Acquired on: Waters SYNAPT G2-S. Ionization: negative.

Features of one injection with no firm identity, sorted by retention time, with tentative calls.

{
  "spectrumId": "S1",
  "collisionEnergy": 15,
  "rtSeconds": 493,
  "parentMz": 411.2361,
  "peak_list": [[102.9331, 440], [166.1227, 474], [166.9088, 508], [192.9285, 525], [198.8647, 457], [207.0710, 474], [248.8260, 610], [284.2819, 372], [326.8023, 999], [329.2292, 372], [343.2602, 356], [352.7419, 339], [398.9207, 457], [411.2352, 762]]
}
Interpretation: Tentative composition C20H36NaO7-. This ion alone may not settle the call. Some main peaks are unassigned, so the spectrum may be mixed.

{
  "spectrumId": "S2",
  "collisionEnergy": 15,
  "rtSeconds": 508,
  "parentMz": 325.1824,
  "peak_list": [[102.9487, 53], [119.0497, 135, "C8H7O-"], [183.0110, 637, "C8H7O3S-"], [184.0189, 143], [185.0089, 57], [197.0262, 54], [221.8921, 42], [239.0732, 44, "C12H15O3S- (C6H14 lost)"], [261.2237, 42, "C18H29O- (O2S lost)"], [263.2375, 37], [294.2236, 39], [295.3685, 62], [295.7555, 43], [325.1830, 999, "precursor"]]
}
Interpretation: Ion C18H29O3S-, likely [M-H]- of C18H30O3S; structure open.

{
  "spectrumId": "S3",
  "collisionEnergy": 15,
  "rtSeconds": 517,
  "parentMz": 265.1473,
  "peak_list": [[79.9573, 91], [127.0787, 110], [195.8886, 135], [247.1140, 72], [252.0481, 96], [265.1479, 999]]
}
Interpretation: Tentative composition C12H25O4S-.

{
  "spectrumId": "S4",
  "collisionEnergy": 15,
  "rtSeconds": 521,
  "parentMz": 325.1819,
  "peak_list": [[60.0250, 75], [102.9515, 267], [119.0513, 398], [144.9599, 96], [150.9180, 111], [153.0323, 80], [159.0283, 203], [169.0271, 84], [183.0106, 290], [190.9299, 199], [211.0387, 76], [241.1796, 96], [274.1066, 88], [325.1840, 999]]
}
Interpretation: The ion is C18H29O3S-. A better scan would help confirm this.

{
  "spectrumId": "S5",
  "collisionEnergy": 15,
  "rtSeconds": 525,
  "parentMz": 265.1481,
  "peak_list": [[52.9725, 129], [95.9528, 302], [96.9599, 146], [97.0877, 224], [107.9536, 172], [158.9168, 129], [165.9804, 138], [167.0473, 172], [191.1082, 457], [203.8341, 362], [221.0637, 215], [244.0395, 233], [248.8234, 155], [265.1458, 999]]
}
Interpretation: Tentative composition C12H25O4S-. A better scan would help confirm this. Some main peaks are unassigned, so the spectrum may be mixed.

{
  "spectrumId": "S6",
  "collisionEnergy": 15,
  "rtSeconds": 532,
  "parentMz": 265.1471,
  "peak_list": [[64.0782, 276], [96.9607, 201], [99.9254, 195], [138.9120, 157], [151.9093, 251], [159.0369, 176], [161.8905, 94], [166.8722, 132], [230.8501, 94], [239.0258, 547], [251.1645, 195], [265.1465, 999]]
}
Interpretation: Tentative composition C12H25O4S-. A better scan would help confirm this. Some main peaks are unassigned, so the spectrum may be mixed.

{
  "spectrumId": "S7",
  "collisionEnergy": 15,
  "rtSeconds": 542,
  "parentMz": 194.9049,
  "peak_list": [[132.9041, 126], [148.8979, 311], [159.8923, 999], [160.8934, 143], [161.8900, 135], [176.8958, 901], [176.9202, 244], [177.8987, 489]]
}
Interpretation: Reads as inorganic or metal-containing ion. The spectrum may be mixed.

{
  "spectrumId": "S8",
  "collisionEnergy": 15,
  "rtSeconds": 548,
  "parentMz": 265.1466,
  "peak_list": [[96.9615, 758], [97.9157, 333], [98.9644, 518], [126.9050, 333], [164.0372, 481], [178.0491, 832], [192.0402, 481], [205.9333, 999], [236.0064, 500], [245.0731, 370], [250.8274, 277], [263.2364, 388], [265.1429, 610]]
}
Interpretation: The ion is C12H25O4S-. A better scan would help confirm this. Some main peaks are unassigned, so the spectrum may be mixed.

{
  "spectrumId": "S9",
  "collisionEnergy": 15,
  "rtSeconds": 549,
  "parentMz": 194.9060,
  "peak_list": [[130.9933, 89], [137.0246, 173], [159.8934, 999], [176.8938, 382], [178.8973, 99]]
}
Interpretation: Reads as inorganic or metal-containing ion. A better scan would help confirm this. The spectrum may be mixed.

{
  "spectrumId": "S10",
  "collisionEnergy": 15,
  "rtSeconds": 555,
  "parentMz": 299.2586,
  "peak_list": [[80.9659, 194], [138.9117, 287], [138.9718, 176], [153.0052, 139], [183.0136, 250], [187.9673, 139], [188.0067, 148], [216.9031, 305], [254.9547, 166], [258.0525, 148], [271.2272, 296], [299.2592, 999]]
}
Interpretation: Tentative composition C18H35O3-. Some main peaks are unassigned, so the spectrum may be mixed.

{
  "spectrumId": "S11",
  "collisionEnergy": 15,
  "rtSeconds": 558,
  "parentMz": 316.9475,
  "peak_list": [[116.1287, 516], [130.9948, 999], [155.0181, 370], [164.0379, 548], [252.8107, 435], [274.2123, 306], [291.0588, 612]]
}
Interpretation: Reads as inorganic or metal-containing ion. A better scan would help confirm this.

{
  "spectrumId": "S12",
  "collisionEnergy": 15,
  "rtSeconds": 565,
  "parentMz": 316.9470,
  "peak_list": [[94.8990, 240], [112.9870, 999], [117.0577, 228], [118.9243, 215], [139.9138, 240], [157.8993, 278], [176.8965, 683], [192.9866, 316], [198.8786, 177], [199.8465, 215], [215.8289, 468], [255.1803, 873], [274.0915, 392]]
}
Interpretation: Reads as inorganic or metal-containing ion. A better scan would help confirm this.

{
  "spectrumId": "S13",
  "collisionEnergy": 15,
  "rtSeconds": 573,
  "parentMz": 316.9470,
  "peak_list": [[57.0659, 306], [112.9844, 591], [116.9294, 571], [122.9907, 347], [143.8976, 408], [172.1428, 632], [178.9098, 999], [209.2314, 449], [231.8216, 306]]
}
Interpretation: Reads as inorganic or metal-containing ion. A better scan would help confirm this.

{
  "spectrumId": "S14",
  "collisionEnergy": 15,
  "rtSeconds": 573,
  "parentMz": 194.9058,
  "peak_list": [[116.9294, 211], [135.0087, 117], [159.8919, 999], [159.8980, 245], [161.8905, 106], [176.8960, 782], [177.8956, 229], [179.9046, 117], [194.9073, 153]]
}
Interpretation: Reads as inorganic or metal-containing ion. The spectrum may be mixed.

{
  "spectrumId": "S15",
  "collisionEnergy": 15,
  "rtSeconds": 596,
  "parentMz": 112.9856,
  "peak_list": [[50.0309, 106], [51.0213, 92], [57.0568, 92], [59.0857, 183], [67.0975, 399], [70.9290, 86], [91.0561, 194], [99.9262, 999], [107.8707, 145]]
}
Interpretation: No formula scored well. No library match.

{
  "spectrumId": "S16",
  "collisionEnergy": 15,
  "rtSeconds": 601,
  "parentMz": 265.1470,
  "peak_list": [[95.9534, 19], [96.9601, 444, "HO4S-"], [97.9557, 30], [99.9255, 19], [115.9049, 20], [154.0122, 15], [167.0446, 23], [196.0967, 23], [197.8610, 22], [206.9445, 48], [226.0255, 15], [248.8237, 35], [251.2643, 17], [265.1470, 999, "precursor"]]
}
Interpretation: Ion C12H25O4S-, likely [M-H]- of C12H26O4S; structure open.
Chance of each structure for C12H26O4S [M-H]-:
- Dodecyl sulfate, CCCCCCCCCCCCOS(=O)(=O)O (0.43)
- 2-ethyldecyl hydrogen sulfate, CCCCCCCCC(CC)COS(=O)(=O)O (0.04)
- 2-butyloctyl hydrogen sulfate, CCCCCCC(CCCC)COS(=O)(=O)O (0.04)
- none of these (0.49)

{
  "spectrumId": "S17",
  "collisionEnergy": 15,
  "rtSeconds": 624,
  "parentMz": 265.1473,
  "peak_list": [[77.0462, 69], [79.9566, 74], [96.9604, 745, "HO4S-"], [116.9244, 47], [144.8885, 72], [154.9323, 49], [165.9811, 45], [177.1415, 57], [186.1167, 65], [205.9340, 99], [237.9243, 55], [237.9424, 72], [257.1862, 85], [265.1459, 999, "precursor"]]
}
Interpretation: Tentative composition C12H25O4S-. Likely class: Organic sulfuric acids and derivatives.
Chance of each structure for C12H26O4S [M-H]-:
- Dodecyl sulfate, CCCCCCCCCCCCOS(=O)(=O)O (0.20)
- dodecan-5-yl hydrogen sulfate, CCCCCCCC(CCCC)OS(=O)(=O)O (0.04)
- dodecan-4-yl hydrogen sulfate, CCCCCCCCC(CCC)OS(=O)(=O)O (0.04)
- none of these (0.72)

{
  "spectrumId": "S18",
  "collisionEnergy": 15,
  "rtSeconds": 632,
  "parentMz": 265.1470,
  "peak_list": [[79.9373, 162], [79.9554, 51], [96.9565, 127], [96.9603, 801, "HO4S-"], [97.9307, 66], [98.9539, 63], [113.1237, 73], [122.1606, 59], [150.0341, 54], [155.0987, 68], [165.9758, 101], [189.0070, 47], [189.9600, 75], [265.1478, 999, "precursor"]]
}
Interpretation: Ion C12H25O4S-, likely [M-H]- of C12H26O4S; structure open. Likely class: Organic sulfuric acids and derivatives. A better scan would help confirm this.
Chance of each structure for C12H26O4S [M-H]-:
- Dodecyl sulfate, CCCCCCCCCCCCOS(=O)(=O)O (0.21)
- 2-butyloctyl hydrogen sulfate, CCCCCCC(CCCC)COS(=O)(=O)O (0.07)
- 2-ethyldecyl hydrogen sulfate, CCCCCCCCC(CC)COS(=O)(=O)O (0.06)
- none of these (0.66)

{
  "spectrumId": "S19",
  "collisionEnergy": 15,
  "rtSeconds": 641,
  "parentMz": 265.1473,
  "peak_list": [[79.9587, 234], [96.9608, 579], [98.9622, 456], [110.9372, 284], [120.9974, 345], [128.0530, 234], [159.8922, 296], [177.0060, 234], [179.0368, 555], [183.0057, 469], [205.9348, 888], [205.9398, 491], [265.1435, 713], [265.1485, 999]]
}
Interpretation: The ion is C12H25O4S-. A better scan would help confirm this. Some main peaks are unassigned, so the spectrum may be mixed.

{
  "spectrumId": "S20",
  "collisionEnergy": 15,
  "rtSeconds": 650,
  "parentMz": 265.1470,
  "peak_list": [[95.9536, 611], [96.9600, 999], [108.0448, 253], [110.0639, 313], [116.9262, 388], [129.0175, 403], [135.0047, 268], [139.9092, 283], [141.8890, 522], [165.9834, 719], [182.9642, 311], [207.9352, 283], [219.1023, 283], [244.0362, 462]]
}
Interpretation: Tentative composition C12H25O4S-. A better scan would help confirm this. Some main peaks are unassigned, so the spectrum may be mixed. The spectrum may be mixed.

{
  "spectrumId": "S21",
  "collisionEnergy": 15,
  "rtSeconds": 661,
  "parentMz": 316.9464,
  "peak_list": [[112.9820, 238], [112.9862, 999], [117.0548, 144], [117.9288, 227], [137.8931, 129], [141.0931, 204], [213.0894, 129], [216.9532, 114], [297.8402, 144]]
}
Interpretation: No formula scored well. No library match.

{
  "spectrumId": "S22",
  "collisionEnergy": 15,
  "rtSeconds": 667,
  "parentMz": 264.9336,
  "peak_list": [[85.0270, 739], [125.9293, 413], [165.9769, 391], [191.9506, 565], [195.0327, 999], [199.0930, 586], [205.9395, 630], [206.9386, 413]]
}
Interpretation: Reads as inorganic or metal-containing ion. A better scan would help confirm this.

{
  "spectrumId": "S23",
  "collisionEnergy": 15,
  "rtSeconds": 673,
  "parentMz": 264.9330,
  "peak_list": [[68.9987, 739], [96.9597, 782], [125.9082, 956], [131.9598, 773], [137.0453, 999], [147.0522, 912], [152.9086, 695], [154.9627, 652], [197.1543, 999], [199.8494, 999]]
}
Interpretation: Reads as inorganic or metal-containing ion. A better scan would help confirm this.

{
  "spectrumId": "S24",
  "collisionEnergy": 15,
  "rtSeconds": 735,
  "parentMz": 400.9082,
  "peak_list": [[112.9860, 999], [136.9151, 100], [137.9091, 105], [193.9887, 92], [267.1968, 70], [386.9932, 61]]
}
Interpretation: Probably not a sample metabolite as such: salt cluster ion, C6H6O12Na4K-. A better scan would help confirm this.

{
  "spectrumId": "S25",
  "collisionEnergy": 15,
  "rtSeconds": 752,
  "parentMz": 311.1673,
  "peak_list": [[119.0486, 142], [120.0524, 25], [170.0020, 38], [183.0119, 999, "C8H7O3S-"], [184.0165, 39], [185.0052, 35], [185.0112, 27], [210.9037, 25], [225.0630, 24], [244.0356, 23], [245.2913, 30], [289.0739, 39], [305.8561, 24], [311.1674, 851, "precursor"]]
}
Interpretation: Ion C17H27O3S-, likely [M-H]- of C17H28O3S; structure open. A better scan would help confirm this.
Chance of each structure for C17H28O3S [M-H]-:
- 4-undecylbenzenesulfonic acid, CCCCCCCCCCCc1ccc(S(=O)(=O)O)cc1 (0.18)
- 4-undecan-3-ylbenzenesulfonic acid, CCCCCCCCC(CC)c1ccc(S(=O)(=O)O)cc1 (0.04)
- none of these (0.78)

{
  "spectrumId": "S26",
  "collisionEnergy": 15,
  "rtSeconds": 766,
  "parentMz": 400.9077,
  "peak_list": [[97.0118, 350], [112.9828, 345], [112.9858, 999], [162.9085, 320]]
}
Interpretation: Probably not a sample metabolite as such: salt cluster ion, C6H6O12Na4K-. A better scan would help confirm this.

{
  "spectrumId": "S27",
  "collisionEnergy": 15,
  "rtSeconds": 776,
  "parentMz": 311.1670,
  "peak_list": [[79.9591, 46], [119.0508, 100, "C8H7O-"], [170.0037, 37], [183.0120, 766, "C8H7O3S-"], [184.0154, 159], [185.0062, 104], [185.0215, 18], [195.1253, 22], [197.0273, 52, "C9H9O3S-"], [239.0711, 19], [240.0827, 18], [271.2914, 19], [297.1338, 24], [311.1671, 999, "precursor"]]
}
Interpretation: [M-H]- of C17H28O3S; probably C11-LAS, CCCCCCC(CCCC)c1ccc(S(=O)(=O)O)cc1 or a near isomer. Likely class: Benzene and substituted derivatives. A better scan would help confirm this.
Chance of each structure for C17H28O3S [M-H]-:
- 4-undecan-3-ylbenzenesulfonic acid, CCCCCCCCC(CC)c1ccc(S(=O)(=O)O)cc1 (0.09)
- C11-LAS, CCCCCCC(CCCC)c1ccc(S(=O)(=O)O)cc1 (0.07)
- 4-undecan-4-ylbenzenesulfonic acid, CCCCCCCC(CCC)c1ccc(S(=O)(=O)O)cc1 (in silico) (0.03)
- none of these (0.81)

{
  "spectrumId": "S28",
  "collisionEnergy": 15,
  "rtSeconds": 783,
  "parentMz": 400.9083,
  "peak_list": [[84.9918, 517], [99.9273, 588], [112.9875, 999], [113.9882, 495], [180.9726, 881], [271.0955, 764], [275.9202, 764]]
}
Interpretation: Probably not a sample metabolite as such: salt cluster ion, C6O6F9NaK-. A better scan would help confirm this.

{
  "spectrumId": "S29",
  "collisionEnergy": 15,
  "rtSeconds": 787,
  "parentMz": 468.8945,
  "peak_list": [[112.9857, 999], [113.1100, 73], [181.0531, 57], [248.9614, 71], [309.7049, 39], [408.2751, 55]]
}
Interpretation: Reads as inorganic or metal-containing ion. A better scan would help confirm this.
